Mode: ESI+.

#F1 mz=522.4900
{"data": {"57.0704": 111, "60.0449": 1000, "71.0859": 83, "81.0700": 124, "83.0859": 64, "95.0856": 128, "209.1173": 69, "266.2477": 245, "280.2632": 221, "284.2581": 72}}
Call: Ion C33H64NO3+, likely [M+H-H2O]+ of C33H65NO4; structure open. Confidence 0.85. It comes off at 6.4 min.
Assigned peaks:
  57.0704 C4H9+
  60.0449 C2H6NO+
  71.0859 C5H11+
  81.0700 C6H9+
  83.0859 C6H11+
  95.0856 C7H11+
  209.1173 C12H17O3+
  266.2477 C17H32NO+
  280.2632 C18H34NO+
  284.2581 C17H34NO2+

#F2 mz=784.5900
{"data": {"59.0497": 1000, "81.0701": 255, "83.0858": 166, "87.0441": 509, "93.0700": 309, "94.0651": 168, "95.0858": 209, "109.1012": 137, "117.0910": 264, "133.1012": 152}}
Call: Low-mass fragments fit 109.1012 C8H13+, 95.0858 C7H11+, 94.0651 C6H8N+, 93.0700 C7H9+, 87.0441 C4H7O2+, 83.0858 C6H11+, 81.0701 C6H9+, 59.0497 C3H7O+. It comes off at 6.4 min.

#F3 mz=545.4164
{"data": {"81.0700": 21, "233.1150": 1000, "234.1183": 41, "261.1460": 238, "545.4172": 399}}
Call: Tentative composition C32H58NaO5+. A better scan would help confirm this. Confidence 0.68. It comes off at 6.6 min.
Assigned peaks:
  233.1150 C12H18NaO3+
  261.1460 C14H22NaO3+
  545.4172 C32H58NaO5+ precursor

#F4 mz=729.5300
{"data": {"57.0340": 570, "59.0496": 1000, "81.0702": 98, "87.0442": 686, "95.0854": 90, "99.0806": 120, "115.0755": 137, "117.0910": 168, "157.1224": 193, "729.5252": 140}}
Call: Tentative composition C42H74NaO8+. This ion alone may not settle the call. Confidence 0.60. It comes off at 6.6 min.
Assigned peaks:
  57.0340 C3H5O+
  59.0496 C3H7O+
  81.0702 C6H9+
  87.0442 C4H7O2+
  95.0854 C7H11+
  99.0806 C6H11O+
  115.0755 C6H11O2+
  117.0910 C6H13O2+
  157.1224 C9H17O2+
  729.5252 C42H74NaO8+ precursor

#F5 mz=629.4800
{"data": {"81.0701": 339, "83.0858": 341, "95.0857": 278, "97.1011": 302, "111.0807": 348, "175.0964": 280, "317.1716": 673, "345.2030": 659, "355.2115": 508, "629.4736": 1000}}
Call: Low-mass fragments fit 111.0807 C7H11O+, 97.1011 C7H13+, 95.0857 C7H11+, 83.0858 C6H11+, 81.0701 C6H9+. It comes off at 6.7 min.

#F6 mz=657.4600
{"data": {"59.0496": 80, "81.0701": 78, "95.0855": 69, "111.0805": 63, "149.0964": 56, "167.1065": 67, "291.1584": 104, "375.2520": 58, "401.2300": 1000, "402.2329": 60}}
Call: Ranked ion formulas (unconfirmed): C35H66N2O7P+, score 0.36. Low-mass fragments fit 149.0964 C10H13O+, 111.0805 C7H11O+, 95.0855 C7H11+, 81.0701 C6H9+, 59.0496 C3H7O+. It comes off at 6.7 min.

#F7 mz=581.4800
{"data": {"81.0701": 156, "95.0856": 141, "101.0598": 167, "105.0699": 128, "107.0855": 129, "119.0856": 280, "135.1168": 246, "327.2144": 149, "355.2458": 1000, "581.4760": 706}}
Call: Low-mass fragments fit 135.1168 C10H15+, 119.0856 C9H11+, 107.0855 C8H11+, 105.0699 C8H9+, 101.0598 C5H9O2+, 95.0856 C7H11+, 81.0701 C6H9+. It comes off at 6.7 min.

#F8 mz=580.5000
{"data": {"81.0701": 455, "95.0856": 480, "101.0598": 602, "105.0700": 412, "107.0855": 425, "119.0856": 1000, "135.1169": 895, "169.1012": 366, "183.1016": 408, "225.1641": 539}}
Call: Low-mass fragments fit 169.1012 C13H13+, 135.1169 C10H15+, 119.0856 C9H11+, 107.0855 C8H11+, 105.0700 C8H9+, 101.0598 C5H9O2+, 95.0856 C7H11+, 81.0701 C6H9+. It comes off at 6.7 min.

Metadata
Organism: Homo sapiens
MS platform: Q Exactive
Preparation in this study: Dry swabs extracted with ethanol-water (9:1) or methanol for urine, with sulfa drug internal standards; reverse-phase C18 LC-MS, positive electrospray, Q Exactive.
This injection: extract: ethanol-water (9:1); method: C18 positive ESI, Q Exactive; clinical group: healthy; material: anal region
Study: Amerindians UrbanizationGradient
